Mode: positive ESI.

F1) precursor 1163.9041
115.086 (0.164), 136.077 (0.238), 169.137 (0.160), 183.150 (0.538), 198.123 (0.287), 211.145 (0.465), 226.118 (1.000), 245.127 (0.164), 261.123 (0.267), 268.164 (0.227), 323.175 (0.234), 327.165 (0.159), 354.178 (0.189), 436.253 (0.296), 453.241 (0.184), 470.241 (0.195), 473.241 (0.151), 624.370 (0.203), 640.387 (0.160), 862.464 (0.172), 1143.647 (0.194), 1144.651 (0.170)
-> By mass alone: 136.077 C8H10NO+, 115.086 C5H11N2O+. Commonly read as 136.077 (tyrosine immonium), though other structures fit. No confident formula. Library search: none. Retention time: 5.0 min.

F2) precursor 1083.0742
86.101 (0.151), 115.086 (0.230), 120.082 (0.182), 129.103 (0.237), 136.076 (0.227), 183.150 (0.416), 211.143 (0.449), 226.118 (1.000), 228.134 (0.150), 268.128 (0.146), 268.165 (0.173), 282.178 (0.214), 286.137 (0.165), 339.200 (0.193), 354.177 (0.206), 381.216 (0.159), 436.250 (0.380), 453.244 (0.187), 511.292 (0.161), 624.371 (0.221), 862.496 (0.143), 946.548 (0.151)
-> By mass alone: 136.076 C8H10NO+, 115.086 C5H11N2O+. Commonly read as 136.076 (tyrosine immonium), though other structures fit. No confident formula. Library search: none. Retention time: 5.1 min.

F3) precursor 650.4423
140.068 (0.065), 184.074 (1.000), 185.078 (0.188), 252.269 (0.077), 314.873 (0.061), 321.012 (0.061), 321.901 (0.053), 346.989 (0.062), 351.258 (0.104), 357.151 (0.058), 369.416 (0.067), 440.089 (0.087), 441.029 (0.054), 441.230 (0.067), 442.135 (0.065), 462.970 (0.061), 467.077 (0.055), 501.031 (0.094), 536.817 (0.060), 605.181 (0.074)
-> Tentatively the lipid PC 25:1;O (C33H64NO9P, [M+H]+). This scan alone may not settle the call. Confidence 0.60. Retention time: 7.5 min.
Peak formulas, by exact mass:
- m/z 184.074 C5H15NO4P+
- m/z 252.269 C17H34N+

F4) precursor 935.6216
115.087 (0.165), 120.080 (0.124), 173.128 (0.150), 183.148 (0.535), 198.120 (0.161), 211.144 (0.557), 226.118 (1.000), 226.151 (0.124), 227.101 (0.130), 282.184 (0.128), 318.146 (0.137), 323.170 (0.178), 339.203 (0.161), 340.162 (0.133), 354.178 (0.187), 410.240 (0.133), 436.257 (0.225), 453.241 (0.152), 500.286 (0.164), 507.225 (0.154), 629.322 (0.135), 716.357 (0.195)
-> By mass alone: 115.087 C5H11N2O+. No confident formula. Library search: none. Retention time: 4.9 min.

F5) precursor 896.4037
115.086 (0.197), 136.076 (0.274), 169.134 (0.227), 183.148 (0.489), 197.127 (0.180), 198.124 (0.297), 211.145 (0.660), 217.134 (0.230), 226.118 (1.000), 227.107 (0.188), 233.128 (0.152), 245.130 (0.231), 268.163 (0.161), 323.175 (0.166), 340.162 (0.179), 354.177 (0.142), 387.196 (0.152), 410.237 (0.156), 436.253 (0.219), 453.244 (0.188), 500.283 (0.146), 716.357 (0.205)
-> By mass alone: 169.134 C9H17N2O+, 115.086 C5H11N2O+. No confident formula. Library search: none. Retention time: 5.0 min.

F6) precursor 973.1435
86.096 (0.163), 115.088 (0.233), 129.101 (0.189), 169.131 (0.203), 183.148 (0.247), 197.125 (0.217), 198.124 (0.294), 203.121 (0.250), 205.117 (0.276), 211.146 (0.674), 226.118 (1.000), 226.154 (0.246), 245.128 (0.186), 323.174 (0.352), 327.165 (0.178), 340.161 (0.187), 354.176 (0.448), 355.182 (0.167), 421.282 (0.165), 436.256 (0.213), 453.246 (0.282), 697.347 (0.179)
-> By mass alone: 86.096 C5H12N+. Commonly read as 86.096 (leucine or isoleucine immonium), though other structures fit. No confident formula. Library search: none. Retention time: 5.2 min.

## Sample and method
Sample origin: Homo sapiens
Acquired on: maXis
Material: breast milk
Clinical group: healthy
Extract: methanol-water (4:1)
Method: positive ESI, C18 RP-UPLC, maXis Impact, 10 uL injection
Keywords: breast milk, GNPS, SEED CMI
MassIVE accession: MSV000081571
